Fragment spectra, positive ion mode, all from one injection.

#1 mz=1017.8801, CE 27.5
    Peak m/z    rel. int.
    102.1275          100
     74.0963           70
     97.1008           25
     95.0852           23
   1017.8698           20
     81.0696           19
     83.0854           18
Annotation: Composition C65H118NaO6+; not identified further. Another ion of the same compound would help confirm this. Much of the strong signal is not assigned to this ion.

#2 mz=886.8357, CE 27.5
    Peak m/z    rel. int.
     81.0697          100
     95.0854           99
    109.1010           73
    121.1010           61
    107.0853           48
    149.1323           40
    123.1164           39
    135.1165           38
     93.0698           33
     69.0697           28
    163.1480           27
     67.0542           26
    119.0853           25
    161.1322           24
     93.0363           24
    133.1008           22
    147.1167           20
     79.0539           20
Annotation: Ion formula probably C61H108NO2+. (p = 0.58).
Peak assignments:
- m/z 163.1480 C12H19+
- m/z 161.1322 C12H17+
- m/z 149.1323 C11H17+
- m/z 147.1167 C11H15+
- m/z 135.1165 C10H15+
- m/z 133.1008 C10H13+
- m/z 123.1164 C9H15+
- m/z 121.1010 C9H13+
- m/z 119.0853 C9H11+
- m/z 109.1010 C8H13+
- m/z 107.0853 C8H11+
- m/z 95.0854 C7H11+
- m/z 93.0698 C7H9+
- m/z 81.0697 C6H9+
- m/z 79.0539 C6H7+
- m/z 69.0697 C5H9+
- m/z 67.0542 C5H7+

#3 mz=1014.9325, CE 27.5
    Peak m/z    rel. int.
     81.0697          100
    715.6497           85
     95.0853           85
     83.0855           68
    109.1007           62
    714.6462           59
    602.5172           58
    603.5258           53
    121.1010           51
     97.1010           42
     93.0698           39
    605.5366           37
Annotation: Ion formula probably C65H122NO6+. What was isolated is the M+2 isotope of that ion. (p = 0.86).

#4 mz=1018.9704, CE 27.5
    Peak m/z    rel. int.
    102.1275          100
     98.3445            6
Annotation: Ion formula probably C65H128NO6+. This scan alone may not settle the call. (p = 0.86).

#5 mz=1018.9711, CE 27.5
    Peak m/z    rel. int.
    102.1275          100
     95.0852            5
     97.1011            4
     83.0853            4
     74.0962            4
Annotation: Ion formula probably C65H128NO6+. (p = 0.88).
Peak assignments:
- m/z 97.1011 C7H13+
- m/z 95.0852 C7H11+

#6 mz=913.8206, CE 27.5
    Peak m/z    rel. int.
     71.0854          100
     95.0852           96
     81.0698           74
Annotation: Ion formula probably C57H110NaO6+.
Peak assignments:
- m/z 95.0852 C7H11+
- m/z 81.0698 C6H9+
- m/z 71.0854 C5H11+

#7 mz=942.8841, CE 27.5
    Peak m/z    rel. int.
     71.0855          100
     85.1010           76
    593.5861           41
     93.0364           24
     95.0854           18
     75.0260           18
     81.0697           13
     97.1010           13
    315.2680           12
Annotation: Small ions: 97.1010 C7H13+, 95.0854 C7H11+, 85.1010 C6H13+, 81.0697 C6H9+, 71.0855 C5H11+.

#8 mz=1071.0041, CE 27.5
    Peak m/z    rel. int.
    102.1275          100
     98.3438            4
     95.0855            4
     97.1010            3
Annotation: Ion formula probably C69H132NO6+. (p = 0.54).

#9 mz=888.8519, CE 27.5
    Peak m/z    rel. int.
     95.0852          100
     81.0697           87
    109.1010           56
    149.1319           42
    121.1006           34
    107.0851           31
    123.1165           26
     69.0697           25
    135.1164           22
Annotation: Small ions: 149.1319 C11H17+, 135.1164 C10H15+, 123.1165 C9H15+, 121.1006 C9H13+, 109.1010 C8H13+, 107.0851 C8H11+, 95.0852 C7H11+, 81.0697 C6H9+, 69.0697 C5H9+.

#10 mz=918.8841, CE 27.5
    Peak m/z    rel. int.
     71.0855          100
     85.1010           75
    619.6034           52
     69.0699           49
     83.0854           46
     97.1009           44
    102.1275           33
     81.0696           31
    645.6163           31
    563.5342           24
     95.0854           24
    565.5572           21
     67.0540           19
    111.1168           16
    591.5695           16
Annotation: Ion formula probably C59H116NO5+. (p = 0.74).
Peak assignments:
- m/z 645.6163 C43H81O3+
- m/z 591.5695 C39H75O3+
- m/z 111.1168 C8H15+
- m/z 97.1009 C7H13+
- m/z 95.0854 C7H11+
- m/z 85.1010 C6H13+
- m/z 83.0854 C6H11+
- m/z 81.0696 C6H9+
- m/z 71.0855 C5H11+
- m/z 69.0699 C5H9+
- m/z 67.0540 C5H7+

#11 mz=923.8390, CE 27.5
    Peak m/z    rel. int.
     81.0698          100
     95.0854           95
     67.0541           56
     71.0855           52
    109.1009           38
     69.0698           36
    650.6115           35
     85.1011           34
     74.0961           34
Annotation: Ion formula probably C59H112NaO5+.
Peak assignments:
- m/z 109.1009 C8H13+
- m/z 95.0854 C7H11+
- m/z 85.1011 C6H13+
- m/z 81.0698 C6H9+
- m/z 71.0855 C5H11+
- m/z 69.0698 C5H9+
- m/z 67.0541 C5H7+

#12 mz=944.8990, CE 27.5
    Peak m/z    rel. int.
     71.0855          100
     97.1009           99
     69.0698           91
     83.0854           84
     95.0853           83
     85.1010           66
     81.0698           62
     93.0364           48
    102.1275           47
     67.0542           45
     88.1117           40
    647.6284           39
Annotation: Ion formula probably C61H118NO5+. (p = 0.80).
Peak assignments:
- m/z 97.1009 C7H13+
- m/z 95.0853 C7H11+
- m/z 85.1010 C6H13+
- m/z 83.0854 C6H11+
- m/z 81.0698 C6H9+
- m/z 71.0855 C5H11+
- m/z 69.0698 C5H9+
- m/z 67.0542 C5H7+

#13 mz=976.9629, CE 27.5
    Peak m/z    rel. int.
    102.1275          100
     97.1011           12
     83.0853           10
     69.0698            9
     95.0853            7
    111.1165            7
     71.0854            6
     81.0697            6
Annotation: Small ions: 111.1165 C8H15+, 102.1275 C6H16N+, 97.1011 C7H13+, 95.0853 C7H11+, 83.0853 C6H11+, 81.0697 C6H9+, 71.0854 C5H11+, 69.0698 C5H9+.

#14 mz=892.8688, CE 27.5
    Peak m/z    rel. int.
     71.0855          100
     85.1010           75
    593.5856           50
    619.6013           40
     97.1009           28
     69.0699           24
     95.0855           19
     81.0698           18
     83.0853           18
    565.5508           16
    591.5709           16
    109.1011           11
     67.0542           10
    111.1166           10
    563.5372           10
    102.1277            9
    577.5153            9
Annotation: Small ions: 111.1166 C8H15+, 109.1011 C8H13+, 102.1277 C6H16N+, 97.1009 C7H13+, 95.0855 C7H11+, 85.1010 C6H13+, 83.0853 C6H11+, 81.0698 C6H9+, 71.0855 C5H11+, 69.0699 C5H9+, 67.0542 C5H7+.

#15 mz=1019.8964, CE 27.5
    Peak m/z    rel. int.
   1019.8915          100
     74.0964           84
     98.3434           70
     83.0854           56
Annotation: Composition C65H120NaO6+; not identified further. Another ion of the same compound would help confirm this.
